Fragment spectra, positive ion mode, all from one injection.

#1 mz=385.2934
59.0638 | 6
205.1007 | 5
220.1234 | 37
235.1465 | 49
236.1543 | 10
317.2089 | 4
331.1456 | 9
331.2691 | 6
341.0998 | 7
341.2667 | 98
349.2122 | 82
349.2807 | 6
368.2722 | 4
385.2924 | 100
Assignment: Tentative composition C20H42NaO5+. This scan alone may not settle the call. Retention time: 1.8 min.

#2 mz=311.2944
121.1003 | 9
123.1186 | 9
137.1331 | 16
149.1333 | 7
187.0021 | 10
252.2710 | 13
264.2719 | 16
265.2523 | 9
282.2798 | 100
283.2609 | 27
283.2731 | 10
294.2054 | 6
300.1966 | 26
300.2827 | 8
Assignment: Tentative composition C20H39O2+. Much of the strong signal is not assigned to this ion. Retention time: 1.7 min.

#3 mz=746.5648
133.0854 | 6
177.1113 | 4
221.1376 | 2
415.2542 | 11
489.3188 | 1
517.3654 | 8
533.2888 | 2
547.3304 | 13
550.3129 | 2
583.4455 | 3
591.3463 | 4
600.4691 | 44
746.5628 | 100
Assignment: C37H80NO13+; most likely C37H76O13 as [M+NH4]+. No structure assigned. Retention time: 1.7 min.

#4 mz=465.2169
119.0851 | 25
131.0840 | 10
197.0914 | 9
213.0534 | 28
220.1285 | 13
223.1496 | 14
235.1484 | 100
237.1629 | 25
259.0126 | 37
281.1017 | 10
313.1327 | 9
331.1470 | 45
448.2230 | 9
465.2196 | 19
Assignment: By mass alone: 119.0851 C9H11+. Formula: undetermined. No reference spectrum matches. Retention time: 1.9 min.

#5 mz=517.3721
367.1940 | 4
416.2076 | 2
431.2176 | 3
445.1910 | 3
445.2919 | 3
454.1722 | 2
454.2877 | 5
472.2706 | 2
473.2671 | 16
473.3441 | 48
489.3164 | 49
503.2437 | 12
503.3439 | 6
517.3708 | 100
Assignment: C26H54NaO8+; most likely C26H54O8 as [M+Na]+. No structure assigned. Retention time: 1.6 min.

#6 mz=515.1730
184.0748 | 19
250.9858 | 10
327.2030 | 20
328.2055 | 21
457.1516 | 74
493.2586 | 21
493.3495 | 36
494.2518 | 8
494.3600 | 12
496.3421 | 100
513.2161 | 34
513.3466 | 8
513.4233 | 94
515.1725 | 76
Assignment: Tentative composition C22H38KO7P2+. Another ion of the same compound would help confirm this. Much of the strong signal is not assigned to this ion. Retention time: 1.7 min.

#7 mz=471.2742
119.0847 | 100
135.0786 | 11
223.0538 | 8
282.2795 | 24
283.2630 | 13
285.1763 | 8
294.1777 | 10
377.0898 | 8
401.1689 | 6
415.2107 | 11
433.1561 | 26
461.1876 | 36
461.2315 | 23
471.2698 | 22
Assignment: Precursor loses C4H8 to 415.2107. By mass alone: 119.0847 C9H11+. Formula: undetermined. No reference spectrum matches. Retention time: 1.7 min.

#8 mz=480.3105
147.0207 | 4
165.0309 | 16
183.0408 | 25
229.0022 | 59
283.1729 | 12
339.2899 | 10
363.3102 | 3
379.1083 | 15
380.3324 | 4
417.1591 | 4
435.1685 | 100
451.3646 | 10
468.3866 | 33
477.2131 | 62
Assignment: Precursor loses C2H8NO4P to 339.2899. Tentative composition C23H47NO7P+. This scan alone may not settle the call. Much of the strong signal is not assigned to this ion. Retention time: 1.8 min.

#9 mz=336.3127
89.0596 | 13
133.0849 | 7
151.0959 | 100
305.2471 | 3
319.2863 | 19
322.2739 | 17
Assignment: Precursor loses NH3 to 319.2863. [M+NH4]+ of C18H38O4; probably Triethylene Glycol Monododecyl Ether, CCCCCCCCCCCCOCCOCCOCCO or a near isomer. Likely class: Organooxygen compounds. This scan alone may not settle the call. Retention time: 1.8 min.
Structure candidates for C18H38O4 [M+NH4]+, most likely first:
0.71 Triethylene Glycol Monododecyl Ether, CCCCCCCCCCCCOCCOCCOCCO
0.29 none of these

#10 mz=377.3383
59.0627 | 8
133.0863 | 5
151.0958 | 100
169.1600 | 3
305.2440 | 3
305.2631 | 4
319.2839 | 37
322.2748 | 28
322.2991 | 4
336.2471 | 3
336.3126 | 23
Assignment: Tentative composition C20H45N2O4+. Another ion of the same compound would help confirm this. Retention time: 1.8 min.

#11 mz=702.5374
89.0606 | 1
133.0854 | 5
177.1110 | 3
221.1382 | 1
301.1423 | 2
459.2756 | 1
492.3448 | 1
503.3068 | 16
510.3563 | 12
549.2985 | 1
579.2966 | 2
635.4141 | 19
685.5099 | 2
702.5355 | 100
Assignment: Precursor loses NH3 to 685.5099. Tentative composition C35H76NO12+. Retention time: 1.9 min.

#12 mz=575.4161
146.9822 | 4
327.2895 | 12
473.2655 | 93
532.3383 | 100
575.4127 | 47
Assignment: Tentative composition C29H60NaO9+. Another ion of the same compound would help confirm this. Much of the strong signal is not assigned to this ion. Retention time: 1.9 min.

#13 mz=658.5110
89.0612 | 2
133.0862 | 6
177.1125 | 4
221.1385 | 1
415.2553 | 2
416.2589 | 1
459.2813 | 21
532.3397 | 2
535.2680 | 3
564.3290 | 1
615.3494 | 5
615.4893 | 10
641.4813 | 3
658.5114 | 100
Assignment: Precursor loses NH3 to 641.4813. Tentative composition C33H72NO11+. Retention time: 1.7 min.
Structure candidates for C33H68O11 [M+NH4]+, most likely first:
0.28 CCCCCCCCCCCC(C)OCCOCCOCCOCCOCCOCCOCCOCCOCCOCCO
0.10 C13-Alcohol-10-ethoxylate, CCCCCCCCCCCCCOCCOCCOCCOCCOCCOCCOCCOCCOCCOCCO
0.62 none of these

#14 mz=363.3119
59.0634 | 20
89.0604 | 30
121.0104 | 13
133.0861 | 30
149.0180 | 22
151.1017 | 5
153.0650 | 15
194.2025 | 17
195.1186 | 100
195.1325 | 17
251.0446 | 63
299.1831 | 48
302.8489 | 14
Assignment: Tentative composition C20H43O5+. Retention time: 1.8 min.

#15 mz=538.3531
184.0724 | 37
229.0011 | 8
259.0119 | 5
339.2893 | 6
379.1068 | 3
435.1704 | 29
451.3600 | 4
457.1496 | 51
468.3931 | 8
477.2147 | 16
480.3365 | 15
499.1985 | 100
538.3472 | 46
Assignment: Tentative composition C26H53NO8P+. This scan alone may not settle the call. Much of the strong signal is not assigned to this ion. Retention time: 1.8 min.

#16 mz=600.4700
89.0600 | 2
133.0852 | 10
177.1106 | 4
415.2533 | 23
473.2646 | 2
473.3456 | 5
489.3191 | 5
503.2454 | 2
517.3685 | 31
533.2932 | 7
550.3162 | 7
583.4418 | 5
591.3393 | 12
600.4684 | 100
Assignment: Precursor loses NH3 to 583.4418. Composition C30H66NO10+; not identified further. Retention time: 1.7 min.

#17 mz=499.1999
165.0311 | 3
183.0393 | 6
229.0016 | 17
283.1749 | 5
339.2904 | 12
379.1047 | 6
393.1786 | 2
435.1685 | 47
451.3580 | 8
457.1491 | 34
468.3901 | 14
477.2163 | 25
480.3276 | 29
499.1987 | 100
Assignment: Tentative composition C22H38NaO7P2+. Another ion of the same compound would help confirm this. Retention time: 1.8 min.

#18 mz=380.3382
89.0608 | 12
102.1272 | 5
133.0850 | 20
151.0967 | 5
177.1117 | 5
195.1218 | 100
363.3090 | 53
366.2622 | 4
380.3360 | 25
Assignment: [M+NH4]+ of C20H42O5; probably 3,6,9,12-Tetraoxatetracosan-1-ol, CCCCCCCCCCCCOCCOCCOCCOCCO or a near isomer. Likely class: Organooxygen compounds. Retention time: 1.8 min.
Structure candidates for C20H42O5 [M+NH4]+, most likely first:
0.79 3,6,9,12-Tetraoxatetracosan-1-ol, CCCCCCCCCCCCOCCOCCOCCOCCO
0.04 2-[2-[2-[2-(3-methylundecoxy)ethoxy]ethoxy]ethoxy]ethanol, CCCCCCCCC(C)CCOCCOCCOCCOCCO
0.17 none of these

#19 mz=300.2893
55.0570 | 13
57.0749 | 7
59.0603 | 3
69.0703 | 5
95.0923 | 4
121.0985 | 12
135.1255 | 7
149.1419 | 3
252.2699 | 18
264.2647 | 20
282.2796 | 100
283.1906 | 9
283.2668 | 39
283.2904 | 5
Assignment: C18H38NO2+; most likely C18H37NO2 as [M+H]+. No structure assigned. Retention time: 1.7 min.

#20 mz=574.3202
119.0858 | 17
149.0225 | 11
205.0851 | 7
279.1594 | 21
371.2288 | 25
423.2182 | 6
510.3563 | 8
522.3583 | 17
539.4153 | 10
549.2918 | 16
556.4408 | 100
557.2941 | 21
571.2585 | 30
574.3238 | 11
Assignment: Precursor loses NH3 to 557.2941. By mass alone: 119.0858 C9H11+. Formula: undetermined. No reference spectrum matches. Retention time: 1.7 min.

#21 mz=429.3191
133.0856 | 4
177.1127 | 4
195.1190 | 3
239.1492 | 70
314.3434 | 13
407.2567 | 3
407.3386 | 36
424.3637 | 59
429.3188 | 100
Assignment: Composition C22H46NaO6+; not identified further. Another ion of the same compound would help confirm this. Retention time: 1.7 min.

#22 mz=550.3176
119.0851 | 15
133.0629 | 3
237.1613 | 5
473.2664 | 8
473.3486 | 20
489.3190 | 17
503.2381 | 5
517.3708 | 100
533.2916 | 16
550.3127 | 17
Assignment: Precursor loses NH3 to 533.2916. By mass alone: 119.0851 C9H11+. Formula: undetermined. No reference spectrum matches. Retention time: 1.6 min.

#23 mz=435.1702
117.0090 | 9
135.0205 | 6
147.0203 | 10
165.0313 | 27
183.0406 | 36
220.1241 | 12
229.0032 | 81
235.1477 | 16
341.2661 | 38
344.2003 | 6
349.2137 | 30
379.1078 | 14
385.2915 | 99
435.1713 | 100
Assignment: Precursor loses C4H8 to 379.1078. Tentative composition C19H33O7P2+. This scan alone may not settle the call. Retention time: 1.8 min.

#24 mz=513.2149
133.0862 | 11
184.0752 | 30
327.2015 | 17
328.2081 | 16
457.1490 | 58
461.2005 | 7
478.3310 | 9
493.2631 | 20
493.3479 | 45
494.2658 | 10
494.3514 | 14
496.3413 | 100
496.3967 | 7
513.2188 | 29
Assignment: Precursor loses C4H8 to 457.1490. By mass alone: 133.0862 C6H13O3+. Formula: undetermined. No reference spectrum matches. Retention time: 1.7 min.

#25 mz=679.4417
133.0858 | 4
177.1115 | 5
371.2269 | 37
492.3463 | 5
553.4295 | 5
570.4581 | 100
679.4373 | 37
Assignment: Tentative composition C33H68KO11+. Another ion of the same compound would help confirm this. Retention time: 1.8 min.

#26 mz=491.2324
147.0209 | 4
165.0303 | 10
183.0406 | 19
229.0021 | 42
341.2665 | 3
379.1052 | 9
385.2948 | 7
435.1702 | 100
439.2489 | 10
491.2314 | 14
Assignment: Precursor loses C4H8 to 435.1702. Tentative composition C23H41O7P2+. Retention time: 1.9 min.

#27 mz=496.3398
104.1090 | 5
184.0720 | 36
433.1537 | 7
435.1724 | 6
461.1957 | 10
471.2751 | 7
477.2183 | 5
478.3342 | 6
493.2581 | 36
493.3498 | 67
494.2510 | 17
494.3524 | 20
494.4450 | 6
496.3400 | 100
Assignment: Tentative composition C24H51NO7P+. Much of the strong signal is not assigned to this ion. Retention time: 1.7 min.

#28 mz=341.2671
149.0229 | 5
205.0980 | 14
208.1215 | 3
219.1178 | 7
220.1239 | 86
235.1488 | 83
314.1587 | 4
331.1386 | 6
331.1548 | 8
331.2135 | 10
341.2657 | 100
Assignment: Tentative composition C18H38NaO4+. Another ion of the same compound would help confirm this. Much of the strong signal is not assigned to this ion. Retention time: 1.8 min.

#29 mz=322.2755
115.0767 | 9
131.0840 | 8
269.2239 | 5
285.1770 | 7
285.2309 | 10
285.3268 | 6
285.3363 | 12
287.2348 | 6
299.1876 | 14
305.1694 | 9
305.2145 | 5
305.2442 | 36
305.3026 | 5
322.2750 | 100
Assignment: Tentative composition C20H36NO2+. Retention time: 1.8 min.

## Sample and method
Species: Mus musculus
Sample metadata: genotype: Abca1/Abcg1 double knockout, cone specific; time: 1 year old; material: retinal tissue
Data set: Metabolomics Workbench ST000682 - GNPS - Retinal tissue knockout to study efflux of cholesterol (AGCA1/G1 double KO - TY and LysM cre) - part II
